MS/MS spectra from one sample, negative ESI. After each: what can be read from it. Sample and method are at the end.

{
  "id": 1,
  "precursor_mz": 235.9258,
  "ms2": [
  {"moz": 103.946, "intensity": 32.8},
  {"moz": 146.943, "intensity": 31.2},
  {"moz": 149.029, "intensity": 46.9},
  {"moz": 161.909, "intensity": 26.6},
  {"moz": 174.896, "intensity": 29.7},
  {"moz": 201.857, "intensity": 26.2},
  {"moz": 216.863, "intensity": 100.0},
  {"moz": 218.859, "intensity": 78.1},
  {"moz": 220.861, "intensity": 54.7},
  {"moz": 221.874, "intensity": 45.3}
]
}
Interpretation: Reads as inorganic or metal-containing ion. A better scan would help confirm this. (p = 0.78). Retention time: 0.5 min. Collision energy 15.

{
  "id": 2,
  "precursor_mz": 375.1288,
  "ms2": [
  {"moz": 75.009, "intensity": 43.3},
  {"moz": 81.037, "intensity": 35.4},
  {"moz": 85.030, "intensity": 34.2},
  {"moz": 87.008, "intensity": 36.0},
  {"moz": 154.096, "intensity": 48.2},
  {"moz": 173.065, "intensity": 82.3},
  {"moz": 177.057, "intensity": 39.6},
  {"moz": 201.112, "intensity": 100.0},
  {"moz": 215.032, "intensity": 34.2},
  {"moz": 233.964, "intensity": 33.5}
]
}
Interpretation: Tentative composition C16H23O10-. A better scan would help confirm this. Retention time: 2.3 min. Collision energy 15.

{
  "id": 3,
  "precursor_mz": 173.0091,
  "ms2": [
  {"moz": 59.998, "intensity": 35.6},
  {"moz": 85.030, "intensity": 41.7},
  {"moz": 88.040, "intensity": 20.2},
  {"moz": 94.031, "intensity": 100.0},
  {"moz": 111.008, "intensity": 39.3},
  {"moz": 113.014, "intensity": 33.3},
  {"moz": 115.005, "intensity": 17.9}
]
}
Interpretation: Tentative composition C6H5O6-. Some main peaks are unassigned, so the spectrum may be mixed. Retention time: 0.9 min. Collision energy 15.

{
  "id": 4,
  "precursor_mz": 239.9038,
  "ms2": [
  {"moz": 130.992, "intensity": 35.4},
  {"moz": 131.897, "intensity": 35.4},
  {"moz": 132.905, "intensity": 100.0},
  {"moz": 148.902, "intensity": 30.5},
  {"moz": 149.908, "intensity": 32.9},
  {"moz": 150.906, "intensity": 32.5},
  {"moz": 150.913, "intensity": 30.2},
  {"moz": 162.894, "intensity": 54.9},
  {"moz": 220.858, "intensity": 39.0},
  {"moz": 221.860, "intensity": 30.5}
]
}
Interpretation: Reads as inorganic or metal-containing ion. (p = 0.80). Retention time: 0.4 min. Collision energy 15.

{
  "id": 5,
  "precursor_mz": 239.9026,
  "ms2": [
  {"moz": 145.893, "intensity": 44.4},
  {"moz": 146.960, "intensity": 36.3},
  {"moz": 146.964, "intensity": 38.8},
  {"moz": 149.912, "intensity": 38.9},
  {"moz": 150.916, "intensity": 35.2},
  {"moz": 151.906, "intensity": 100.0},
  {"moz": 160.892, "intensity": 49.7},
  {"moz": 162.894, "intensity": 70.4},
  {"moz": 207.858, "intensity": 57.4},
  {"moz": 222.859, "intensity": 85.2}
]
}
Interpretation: Reads as inorganic or metal-containing ion. A better scan would help confirm this. (p = 0.78). Retention time: 0.2 min. Collision energy 15.

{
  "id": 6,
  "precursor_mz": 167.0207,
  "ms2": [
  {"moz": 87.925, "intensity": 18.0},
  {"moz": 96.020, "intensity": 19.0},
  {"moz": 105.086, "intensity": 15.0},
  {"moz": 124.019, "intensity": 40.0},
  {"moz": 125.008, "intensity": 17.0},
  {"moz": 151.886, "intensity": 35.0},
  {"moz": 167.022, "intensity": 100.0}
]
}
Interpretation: Tentative composition C5H3N4O3-. Some main peaks are unassigned, so the spectrum may be mixed. Retention time: 1.0 min. Collision energy 15.

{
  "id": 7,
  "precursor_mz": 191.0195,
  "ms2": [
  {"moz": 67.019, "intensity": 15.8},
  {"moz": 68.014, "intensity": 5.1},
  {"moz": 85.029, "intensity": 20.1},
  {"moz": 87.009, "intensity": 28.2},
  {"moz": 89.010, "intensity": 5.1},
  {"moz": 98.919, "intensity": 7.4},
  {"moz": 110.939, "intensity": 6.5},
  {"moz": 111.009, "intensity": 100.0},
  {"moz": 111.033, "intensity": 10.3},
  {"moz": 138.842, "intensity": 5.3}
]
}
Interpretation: [M-H]- of C6H8O7, probably Citric acid, O=C(O)CC(O)(CC(=O)O)C(=O)O. (p = 0.83). Retention time: 1.1 min. Collision energy 15.
Candidates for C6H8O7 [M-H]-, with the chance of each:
  Citric acid, O=C(O)CC(O)(CC(=O)O)C(=O)O: 0.83
  2-(dioxiran-3-ylmethyl)-2-hydroxybutanedioic acid, O=C(O)CC(O)(CC1OO1)C(=O)O: 0.04
  something else: 0.13
Assigned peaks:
  67.019 C4H3O-
  85.029 C4H5O2-
  87.009 C3H3O3-
  111.009 C5H3O3-

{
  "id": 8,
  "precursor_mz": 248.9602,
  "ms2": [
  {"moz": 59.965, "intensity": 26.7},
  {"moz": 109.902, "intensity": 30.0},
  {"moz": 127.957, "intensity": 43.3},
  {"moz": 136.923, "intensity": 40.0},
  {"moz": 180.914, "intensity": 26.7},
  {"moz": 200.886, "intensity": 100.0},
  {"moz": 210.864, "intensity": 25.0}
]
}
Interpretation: Reads as inorganic or metal-containing ion. A better scan would help confirm this. (p = 0.78). Retention time: 0.5 min. Collision energy 15.

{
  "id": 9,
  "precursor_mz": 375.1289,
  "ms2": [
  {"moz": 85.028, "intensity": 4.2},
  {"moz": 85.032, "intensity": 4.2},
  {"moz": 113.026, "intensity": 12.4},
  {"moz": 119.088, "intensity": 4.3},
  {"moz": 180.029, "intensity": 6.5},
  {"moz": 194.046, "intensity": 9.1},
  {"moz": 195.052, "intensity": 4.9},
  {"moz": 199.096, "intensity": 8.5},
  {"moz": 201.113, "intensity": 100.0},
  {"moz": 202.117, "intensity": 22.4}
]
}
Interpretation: Tentative composition C16H23O10-. (p = 0.78). Retention time: 2.0 min. Collision energy 15.
Candidates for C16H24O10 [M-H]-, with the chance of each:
  CCC(C)(C)C(=O)OCCCC(=O)OC(CC(=O)O)(CC(=O)O)C(=O)O: 0.15
  2-(9-carboxynonanoyloxy)propane-1,2,3-tricarboxylic acid, O=C(O)CCCCCCCCC(=O)OC(CC(=O)O)(CC(=O)O)C(=O)O: 0.03
  something else: 0.82
Assigned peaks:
  85.028 C4H5O2-
  113.026 C5H5O3-
  119.088 C9H11-
  195.052 C6H11O7-
  201.113 C10H17O4-

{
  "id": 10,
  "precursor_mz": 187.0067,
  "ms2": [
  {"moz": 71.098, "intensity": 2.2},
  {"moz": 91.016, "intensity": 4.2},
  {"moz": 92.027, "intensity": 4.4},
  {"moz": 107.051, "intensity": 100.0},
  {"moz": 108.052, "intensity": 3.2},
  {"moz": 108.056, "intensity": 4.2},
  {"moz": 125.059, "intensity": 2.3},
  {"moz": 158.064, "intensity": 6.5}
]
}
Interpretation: [M-H]- of C7H8O4S, probably p-Cresol sulfate, Cc1ccc(OS(=O)(=O)O)cc1. A better scan would help confirm this. (p = 0.78). Retention time: 3.4 min. Collision energy 15.
Candidates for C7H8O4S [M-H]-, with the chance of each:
  p-Cresol sulfate, Cc1ccc(OS(=O)(=O)O)cc1: 0.78
  something else: 0.22
Assigned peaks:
  107.051 C7H7O- (piece *Oc1ccc(C)cc1)

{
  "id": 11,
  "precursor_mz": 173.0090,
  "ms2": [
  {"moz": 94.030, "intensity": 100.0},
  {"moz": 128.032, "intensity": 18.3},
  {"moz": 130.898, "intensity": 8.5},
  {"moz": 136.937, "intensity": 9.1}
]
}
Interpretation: Tentative composition C6H5O6-. A better scan would help confirm this. Some main peaks are unassigned, so the spectrum may be mixed. Retention time: 1.0 min. Collision energy 15.

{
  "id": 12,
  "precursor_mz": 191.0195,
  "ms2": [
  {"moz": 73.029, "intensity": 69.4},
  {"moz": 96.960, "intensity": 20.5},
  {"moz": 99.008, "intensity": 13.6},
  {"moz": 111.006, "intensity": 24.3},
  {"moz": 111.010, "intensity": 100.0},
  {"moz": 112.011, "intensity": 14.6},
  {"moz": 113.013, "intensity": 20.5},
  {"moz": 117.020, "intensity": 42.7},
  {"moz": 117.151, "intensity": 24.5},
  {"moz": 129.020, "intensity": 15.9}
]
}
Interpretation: Ion C6H7O7-, likely [M-H]- of C6H8O7; structure open. (p = 0.80). Retention time: 0.9 min. Collision energy 15.
Candidates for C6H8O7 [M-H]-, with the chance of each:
  Isocitric acid, O=C(O)CC(C(=O)O)C(O)C(=O)O: 0.30
  O=C(O)C(=O)C(=O)C(O)C(O)CO: 0.14
  something else: 0.56
Assigned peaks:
  73.029 C3H5O2-
  99.008 C4H3O3-
  111.010 C5H3O3-
  117.020 C4H5O4-
  129.020 C5H5O4-

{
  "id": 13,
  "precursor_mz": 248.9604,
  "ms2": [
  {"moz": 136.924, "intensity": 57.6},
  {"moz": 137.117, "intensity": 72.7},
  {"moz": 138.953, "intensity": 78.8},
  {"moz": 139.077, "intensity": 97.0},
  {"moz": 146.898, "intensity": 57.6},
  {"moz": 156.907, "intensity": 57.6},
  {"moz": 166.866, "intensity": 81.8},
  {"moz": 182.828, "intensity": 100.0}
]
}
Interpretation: Reads as inorganic or metal-containing ion. A better scan would help confirm this. (p = 0.78). Retention time: 0.4 min. Collision energy 15.

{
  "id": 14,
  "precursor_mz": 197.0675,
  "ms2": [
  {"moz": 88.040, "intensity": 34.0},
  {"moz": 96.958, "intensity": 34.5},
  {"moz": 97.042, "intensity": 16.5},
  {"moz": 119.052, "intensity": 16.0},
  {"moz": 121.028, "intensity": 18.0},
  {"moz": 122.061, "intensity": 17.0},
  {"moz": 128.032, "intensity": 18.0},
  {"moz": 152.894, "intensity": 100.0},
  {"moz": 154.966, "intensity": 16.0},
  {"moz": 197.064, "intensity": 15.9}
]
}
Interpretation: No formula scored well. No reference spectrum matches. Retention time: 1.3 min. Collision energy 15.

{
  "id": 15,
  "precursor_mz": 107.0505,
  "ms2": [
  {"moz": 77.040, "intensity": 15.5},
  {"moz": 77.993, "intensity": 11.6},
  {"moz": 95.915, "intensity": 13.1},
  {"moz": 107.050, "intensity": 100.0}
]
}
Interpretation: Tentative composition C7H7O-. Possibly formed in the source. Retention time: 3.0 min. Collision energy 15.

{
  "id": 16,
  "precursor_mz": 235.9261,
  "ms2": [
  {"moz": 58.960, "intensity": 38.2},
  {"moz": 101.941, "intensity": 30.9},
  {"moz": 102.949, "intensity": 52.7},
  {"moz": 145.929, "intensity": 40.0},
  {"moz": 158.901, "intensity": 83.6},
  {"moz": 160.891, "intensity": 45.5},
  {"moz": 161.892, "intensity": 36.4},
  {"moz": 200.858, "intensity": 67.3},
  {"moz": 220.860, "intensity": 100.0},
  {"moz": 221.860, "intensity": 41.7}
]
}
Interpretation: Reads as inorganic or metal-containing ion. A better scan would help confirm this. (p = 0.78). Retention time: 0.4 min. Collision energy 15.

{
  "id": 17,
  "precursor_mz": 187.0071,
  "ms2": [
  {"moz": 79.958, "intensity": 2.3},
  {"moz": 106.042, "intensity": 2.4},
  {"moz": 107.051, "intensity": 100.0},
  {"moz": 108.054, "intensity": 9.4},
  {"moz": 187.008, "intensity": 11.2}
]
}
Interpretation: [M-H]- of C7H8O4S, probably p-Cresol sulfate, Cc1ccc(OS(=O)(=O)O)cc1. Class: Organic sulfuric acids and derivatives. (p = 0.84). Retention time: 3.0 min. Collision energy 15.
Candidates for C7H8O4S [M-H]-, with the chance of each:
  p-Cresol sulfate, Cc1ccc(OS(=O)(=O)O)cc1: 0.84
  something else: 0.16
Assigned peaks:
  107.051 C7H7O- (piece *Oc1ccc(C)cc1)
  187.008 C7H7O4S- precursor

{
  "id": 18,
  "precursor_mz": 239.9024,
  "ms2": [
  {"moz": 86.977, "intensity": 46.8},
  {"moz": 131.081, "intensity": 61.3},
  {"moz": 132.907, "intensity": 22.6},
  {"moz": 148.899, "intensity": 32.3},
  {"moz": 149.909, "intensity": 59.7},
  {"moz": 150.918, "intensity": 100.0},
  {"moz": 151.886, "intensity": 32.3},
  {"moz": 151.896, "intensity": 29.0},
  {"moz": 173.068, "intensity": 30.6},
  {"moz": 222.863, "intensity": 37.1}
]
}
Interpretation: Reads as inorganic or metal-containing ion. A better scan would help confirm this. (p = 0.78). Retention time: 0.3 min. Collision energy 15.

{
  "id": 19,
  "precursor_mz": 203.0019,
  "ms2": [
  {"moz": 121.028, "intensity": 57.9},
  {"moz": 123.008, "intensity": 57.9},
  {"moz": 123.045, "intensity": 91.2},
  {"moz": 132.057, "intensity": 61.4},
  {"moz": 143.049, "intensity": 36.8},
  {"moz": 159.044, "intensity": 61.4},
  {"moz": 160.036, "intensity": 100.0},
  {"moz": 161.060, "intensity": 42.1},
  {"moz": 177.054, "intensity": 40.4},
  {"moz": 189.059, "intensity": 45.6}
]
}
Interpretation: Ion formula C7H7O5S-; adduct and structure open. A better scan would help confirm this. Some main peaks are unassigned, so the spectrum may be mixed. Retention time: 2.6 min. Collision energy 15.

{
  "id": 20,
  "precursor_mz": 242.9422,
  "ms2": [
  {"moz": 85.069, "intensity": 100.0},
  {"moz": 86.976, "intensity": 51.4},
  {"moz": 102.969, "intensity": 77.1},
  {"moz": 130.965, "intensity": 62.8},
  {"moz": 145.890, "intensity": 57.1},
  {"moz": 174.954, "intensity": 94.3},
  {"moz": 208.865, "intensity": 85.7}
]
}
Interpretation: Reads as inorganic or metal-containing ion. A better scan would help confirm this. (p = 0.78). Retention time: 0.2 min. Collision energy 15.

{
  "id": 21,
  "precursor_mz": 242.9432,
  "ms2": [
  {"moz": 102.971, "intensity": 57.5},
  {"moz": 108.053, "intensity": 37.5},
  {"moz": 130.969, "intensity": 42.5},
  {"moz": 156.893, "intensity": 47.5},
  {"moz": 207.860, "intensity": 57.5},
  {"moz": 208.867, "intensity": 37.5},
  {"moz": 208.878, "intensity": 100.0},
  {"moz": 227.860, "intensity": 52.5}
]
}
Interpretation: Reads as inorganic or metal-containing ion. A better scan would help confirm this. (p = 0.78). Retention time: 0.4 min. Collision energy 15.

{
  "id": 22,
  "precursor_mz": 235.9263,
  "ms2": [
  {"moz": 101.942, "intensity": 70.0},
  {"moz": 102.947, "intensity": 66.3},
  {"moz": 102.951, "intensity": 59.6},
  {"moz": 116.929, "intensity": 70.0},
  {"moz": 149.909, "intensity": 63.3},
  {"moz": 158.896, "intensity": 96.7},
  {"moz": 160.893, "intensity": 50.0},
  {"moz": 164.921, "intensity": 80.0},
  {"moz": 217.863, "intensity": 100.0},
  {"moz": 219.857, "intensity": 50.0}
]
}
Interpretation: Reads as inorganic or metal-containing ion. A better scan would help confirm this. (p = 0.78). Retention time: 0.3 min. Collision energy 15.

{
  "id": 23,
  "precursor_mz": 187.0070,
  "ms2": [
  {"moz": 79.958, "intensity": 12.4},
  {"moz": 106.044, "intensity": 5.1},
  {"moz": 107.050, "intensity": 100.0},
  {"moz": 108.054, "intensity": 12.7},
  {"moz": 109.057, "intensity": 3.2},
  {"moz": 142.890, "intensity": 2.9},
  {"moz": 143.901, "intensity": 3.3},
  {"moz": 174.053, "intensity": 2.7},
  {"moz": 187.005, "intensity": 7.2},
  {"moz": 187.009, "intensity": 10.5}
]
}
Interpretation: [M-H]- of C7H8O4S, probably p-Cresol sulfate, Cc1ccc(OS(=O)(=O)O)cc1. Class: Organic sulfuric acids and derivatives. (p = 0.72). Retention time: 3.3 min. Collision energy 15.
Candidates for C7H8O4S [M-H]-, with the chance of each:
  p-Cresol sulfate, Cc1ccc(OS(=O)(=O)O)cc1: 0.72
  o-cresol sulfate, Cc1ccccc1OS(=O)(=O)O: 0.05
  something else: 0.23
Assigned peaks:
  107.050 C7H7O- (piece *Oc1ccc(C)cc1)
  187.005 C7H7O4S- precursor
  187.009 C7H7O4S- precursor

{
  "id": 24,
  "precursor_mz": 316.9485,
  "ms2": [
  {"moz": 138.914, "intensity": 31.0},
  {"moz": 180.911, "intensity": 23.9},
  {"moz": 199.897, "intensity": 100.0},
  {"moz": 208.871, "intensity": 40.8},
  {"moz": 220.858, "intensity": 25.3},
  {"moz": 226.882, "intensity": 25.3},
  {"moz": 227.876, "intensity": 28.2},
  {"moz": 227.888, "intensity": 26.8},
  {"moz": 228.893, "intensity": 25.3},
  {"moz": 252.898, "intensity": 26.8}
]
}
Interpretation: Reads as inorganic or metal-containing ion. A better scan would help confirm this. (p = 0.78). Retention time: 0.3 min. Collision energy 15.

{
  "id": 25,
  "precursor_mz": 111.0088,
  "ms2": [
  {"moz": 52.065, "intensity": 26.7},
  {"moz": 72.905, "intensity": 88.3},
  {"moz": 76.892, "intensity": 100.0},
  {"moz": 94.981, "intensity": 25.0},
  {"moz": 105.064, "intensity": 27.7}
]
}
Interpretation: Ion formula C5H3O3-; adduct and structure open. Possibly formed in the source. Some main peaks are unassigned, so the spectrum may be mixed. Retention time: 1.1 min. Collision energy 15.

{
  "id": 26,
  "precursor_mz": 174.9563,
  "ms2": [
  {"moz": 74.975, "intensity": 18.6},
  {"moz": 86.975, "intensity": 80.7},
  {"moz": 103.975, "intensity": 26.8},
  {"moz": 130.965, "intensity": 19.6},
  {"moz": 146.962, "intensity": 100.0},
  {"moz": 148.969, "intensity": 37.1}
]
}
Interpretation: Tentative composition CH5O6P2-. Some main peaks are unassigned, so the spectrum may be mixed. Retention time: 0.6 min. Collision energy 15.

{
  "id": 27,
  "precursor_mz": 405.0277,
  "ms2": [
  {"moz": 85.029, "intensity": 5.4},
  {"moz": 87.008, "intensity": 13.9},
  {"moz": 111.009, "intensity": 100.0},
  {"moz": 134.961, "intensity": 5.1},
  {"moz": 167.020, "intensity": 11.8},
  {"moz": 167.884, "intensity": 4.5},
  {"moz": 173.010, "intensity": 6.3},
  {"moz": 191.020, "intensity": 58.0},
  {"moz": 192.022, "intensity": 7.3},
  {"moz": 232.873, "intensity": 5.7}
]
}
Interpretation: Formula candidates: C12H14N4O8PS- (score 0.14, explains 83%). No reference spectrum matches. Retention time: 0.9 min. Collision energy 15.

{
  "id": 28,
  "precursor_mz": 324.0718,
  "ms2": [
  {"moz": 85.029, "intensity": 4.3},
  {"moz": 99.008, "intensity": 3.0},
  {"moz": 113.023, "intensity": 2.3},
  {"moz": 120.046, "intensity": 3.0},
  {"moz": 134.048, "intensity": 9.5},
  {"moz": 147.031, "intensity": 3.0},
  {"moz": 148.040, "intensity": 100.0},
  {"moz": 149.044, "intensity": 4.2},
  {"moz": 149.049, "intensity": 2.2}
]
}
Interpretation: Ion C14H14NO8-, likely [M-H]- of C14H15NO8; structure open. (p = 0.74). Retention time: 1.5 min. Collision energy 15.
Assigned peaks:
  85.029 C4H5O2-
  148.040 C8H6NO2-

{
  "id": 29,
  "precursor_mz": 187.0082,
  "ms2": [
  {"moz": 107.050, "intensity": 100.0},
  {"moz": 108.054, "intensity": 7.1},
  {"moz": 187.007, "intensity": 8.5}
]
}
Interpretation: [M-H]- of C7H8O4S; best candidate, uncertain: p-Cresol sulfate, Cc1ccc(OS(=O)(=O)O)cc1. (p = 0.60). Retention time: 2.9 min. Collision energy 15.
Candidates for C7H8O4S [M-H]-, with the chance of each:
  p-Cresol sulfate, Cc1ccc(OS(=O)(=O)O)cc1: 0.60
  something else: 0.40
Assigned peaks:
  107.050 C7H7O-
  187.007 C7H7O4S- precursor

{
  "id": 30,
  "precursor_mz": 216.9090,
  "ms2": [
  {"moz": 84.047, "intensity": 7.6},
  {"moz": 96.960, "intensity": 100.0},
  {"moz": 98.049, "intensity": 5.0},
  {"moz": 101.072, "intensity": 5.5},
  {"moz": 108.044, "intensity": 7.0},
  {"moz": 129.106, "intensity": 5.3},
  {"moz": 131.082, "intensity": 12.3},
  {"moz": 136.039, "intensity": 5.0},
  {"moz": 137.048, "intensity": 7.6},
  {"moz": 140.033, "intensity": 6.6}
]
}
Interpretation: Reads as inorganic or metal-containing ion. A better scan would help confirm this. (p = 0.78). Retention time: 1.0 min. Collision energy 15.

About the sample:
Instrument: Waters SYNAPT G2-S
